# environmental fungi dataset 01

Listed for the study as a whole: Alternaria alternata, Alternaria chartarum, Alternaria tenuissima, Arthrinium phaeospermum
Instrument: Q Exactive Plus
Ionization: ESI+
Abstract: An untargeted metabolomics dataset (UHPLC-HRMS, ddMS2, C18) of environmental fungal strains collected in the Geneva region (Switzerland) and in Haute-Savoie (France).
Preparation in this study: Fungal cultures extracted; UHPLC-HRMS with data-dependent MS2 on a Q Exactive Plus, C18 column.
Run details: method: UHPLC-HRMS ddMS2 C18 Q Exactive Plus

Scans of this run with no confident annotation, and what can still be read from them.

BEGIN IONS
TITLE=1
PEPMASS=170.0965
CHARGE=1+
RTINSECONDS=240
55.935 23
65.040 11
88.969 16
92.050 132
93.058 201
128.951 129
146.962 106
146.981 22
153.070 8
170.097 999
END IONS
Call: Low-mass fragments fit 92.050 C6H6N+.

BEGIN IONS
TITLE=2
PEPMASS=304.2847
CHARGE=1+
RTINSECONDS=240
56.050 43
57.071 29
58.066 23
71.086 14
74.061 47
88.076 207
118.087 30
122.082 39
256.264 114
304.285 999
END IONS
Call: Low-mass fragments fit 122.082 C4H12NO3+, 118.087 C5H12NO2+, 71.086 C5H11+.

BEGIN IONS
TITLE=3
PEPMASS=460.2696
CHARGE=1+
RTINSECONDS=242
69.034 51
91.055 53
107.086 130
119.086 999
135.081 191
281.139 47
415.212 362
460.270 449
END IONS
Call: Low-mass fragments fit 135.081 C9H11O+, 119.086 C9H11+, 107.086 C8H11+.

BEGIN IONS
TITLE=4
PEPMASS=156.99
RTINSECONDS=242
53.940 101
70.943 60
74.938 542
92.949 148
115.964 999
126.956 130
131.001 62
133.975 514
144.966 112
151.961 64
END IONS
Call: Likely inorganic or metal-containing ion.

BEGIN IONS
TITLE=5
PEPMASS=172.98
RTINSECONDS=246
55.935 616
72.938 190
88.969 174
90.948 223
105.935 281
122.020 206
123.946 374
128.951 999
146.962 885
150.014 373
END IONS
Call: Likely inorganic or metal-containing ion.

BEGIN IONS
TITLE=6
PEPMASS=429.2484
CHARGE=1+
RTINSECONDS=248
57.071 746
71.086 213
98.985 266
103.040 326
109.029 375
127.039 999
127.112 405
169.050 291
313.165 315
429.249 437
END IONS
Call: Low-mass fragments fit 169.050 C8H9O4+, 127.112 C8H15O+, 127.039 C6H7O3+, 109.029 C6H5O2+.

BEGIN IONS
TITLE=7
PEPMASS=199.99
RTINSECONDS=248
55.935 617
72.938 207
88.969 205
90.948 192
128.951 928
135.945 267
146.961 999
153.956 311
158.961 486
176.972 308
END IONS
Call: Likely inorganic or metal-containing ion.

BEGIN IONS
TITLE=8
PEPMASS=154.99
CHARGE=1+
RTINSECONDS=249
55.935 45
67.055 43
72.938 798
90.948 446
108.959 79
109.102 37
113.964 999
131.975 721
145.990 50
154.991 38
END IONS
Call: Likely inorganic or metal-containing ion.

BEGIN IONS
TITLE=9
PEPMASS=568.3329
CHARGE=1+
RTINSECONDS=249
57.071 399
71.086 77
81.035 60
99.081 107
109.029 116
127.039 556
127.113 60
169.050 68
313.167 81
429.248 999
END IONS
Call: Low-mass fragments fit 169.050 C8H9O4+, 127.039 C6H7O3+.

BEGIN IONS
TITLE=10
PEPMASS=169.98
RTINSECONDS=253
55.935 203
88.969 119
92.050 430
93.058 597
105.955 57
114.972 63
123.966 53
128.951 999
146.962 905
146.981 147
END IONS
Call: Likely inorganic or metal-containing ion.

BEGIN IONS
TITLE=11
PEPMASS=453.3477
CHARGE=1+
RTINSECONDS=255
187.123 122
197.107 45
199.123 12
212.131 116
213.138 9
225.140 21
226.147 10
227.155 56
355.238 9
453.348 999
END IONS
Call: Not annotated.

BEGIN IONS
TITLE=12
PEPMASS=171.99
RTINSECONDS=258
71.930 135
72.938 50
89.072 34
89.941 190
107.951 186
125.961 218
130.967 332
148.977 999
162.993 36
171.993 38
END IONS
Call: Likely inorganic or metal-containing ion.

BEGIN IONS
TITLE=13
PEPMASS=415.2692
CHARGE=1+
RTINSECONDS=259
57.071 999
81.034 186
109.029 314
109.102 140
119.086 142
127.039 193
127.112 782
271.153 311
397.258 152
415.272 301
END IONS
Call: Low-mass fragments fit 127.112 C8H15O+, 127.039 C6H7O3+, 119.086 C9H11+, 109.102 C8H13+, 109.029 C6H5O2+, 81.034 C5H5O+.

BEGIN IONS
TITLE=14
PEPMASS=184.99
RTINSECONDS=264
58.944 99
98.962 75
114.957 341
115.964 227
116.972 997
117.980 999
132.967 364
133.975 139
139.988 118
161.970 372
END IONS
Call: Likely inorganic or metal-containing ion.

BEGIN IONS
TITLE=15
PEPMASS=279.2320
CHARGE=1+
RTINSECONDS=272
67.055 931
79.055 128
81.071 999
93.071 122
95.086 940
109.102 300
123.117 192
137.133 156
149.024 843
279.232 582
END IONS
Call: Low-mass fragments fit 137.133 C10H17+, 123.117 C9H15+, 109.102 C8H13+, 95.086 C7H11+, 93.071 C7H9+.

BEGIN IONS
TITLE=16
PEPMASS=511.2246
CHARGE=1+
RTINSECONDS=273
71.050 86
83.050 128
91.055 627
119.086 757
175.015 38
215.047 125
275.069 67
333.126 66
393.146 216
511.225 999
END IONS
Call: Low-mass fragments fit 119.086 C9H11+, 91.055 C7H7+.

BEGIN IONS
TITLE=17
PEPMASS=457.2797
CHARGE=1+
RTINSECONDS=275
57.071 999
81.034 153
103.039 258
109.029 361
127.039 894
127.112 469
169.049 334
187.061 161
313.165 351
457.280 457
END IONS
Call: Low-mass fragments fit 127.112 C8H15O+, 127.039 C6H7O3+, 109.029 C6H5O2+, 103.039 C4H7O3+.

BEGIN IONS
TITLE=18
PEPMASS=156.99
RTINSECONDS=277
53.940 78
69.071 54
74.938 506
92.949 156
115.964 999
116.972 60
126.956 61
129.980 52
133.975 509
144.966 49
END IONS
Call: Likely inorganic or metal-containing ion.

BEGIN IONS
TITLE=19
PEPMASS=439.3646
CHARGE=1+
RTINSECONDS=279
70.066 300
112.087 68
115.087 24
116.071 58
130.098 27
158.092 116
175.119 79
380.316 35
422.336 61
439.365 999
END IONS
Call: Low-mass fragments fit 130.098 C5H12N3O+, 116.071 C5H10NO2+, 115.087 C5H11N2O+, 112.087 C5H10N3+.

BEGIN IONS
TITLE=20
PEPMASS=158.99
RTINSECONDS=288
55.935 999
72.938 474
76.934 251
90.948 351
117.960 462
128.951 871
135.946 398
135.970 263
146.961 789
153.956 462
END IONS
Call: Likely inorganic or metal-containing ion.

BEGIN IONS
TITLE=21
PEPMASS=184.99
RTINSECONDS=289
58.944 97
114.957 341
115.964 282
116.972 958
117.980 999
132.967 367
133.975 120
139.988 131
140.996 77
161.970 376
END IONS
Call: Likely inorganic or metal-containing ion.

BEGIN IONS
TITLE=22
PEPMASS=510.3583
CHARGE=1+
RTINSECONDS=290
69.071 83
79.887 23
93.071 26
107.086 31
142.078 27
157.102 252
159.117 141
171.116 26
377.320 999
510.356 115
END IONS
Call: Low-mass fragments fit 159.117 C12H15+, 157.102 C12H13+.

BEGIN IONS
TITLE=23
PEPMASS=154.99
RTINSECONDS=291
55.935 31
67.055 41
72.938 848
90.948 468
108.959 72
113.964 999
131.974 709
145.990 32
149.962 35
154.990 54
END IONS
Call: Likely inorganic or metal-containing ion.

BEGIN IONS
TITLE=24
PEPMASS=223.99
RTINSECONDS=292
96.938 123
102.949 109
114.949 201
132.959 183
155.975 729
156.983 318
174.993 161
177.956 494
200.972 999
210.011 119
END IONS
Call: Likely inorganic or metal-containing ion.

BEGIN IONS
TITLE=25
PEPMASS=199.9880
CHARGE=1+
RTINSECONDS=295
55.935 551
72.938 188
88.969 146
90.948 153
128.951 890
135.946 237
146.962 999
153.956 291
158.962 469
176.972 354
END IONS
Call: Likely inorganic or metal-containing ion.

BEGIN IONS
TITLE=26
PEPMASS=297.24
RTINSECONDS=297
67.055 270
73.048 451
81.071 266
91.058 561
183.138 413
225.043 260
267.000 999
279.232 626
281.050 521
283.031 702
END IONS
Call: Likely siloxane background ion. A better scan would help confirm this.

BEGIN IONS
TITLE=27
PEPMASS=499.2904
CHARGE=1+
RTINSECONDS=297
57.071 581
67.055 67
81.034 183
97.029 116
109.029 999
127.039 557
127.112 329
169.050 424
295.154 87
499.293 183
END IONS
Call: Low-mass fragments fit 169.050 C8H9O4+, 127.112 C8H15O+, 127.039 C6H7O3+, 109.029 C6H5O2+, 97.029 C5H5O2+.

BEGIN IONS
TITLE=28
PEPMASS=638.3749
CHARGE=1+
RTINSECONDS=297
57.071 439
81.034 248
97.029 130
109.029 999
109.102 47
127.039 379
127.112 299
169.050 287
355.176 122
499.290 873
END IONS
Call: Low-mass fragments fit 127.112 C8H15O+, 127.039 C6H7O3+, 109.029 C6H5O2+, 97.029 C5H5O2+.

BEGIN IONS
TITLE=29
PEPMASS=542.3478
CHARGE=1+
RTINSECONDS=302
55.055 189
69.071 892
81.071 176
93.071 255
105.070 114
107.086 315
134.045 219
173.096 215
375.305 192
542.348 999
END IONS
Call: Low-mass fragments fit 107.086 C8H11+, 105.070 C8H9+, 93.071 C7H9+.

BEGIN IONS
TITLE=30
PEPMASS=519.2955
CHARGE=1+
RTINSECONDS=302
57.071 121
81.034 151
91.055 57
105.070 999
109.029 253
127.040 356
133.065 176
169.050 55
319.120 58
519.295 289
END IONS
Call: Low-mass fragments fit 169.050 C8H9O4+, 127.040 C6H7O3+, 109.029 C6H5O2+, 105.070 C8H9+, 91.055 C7H7+.
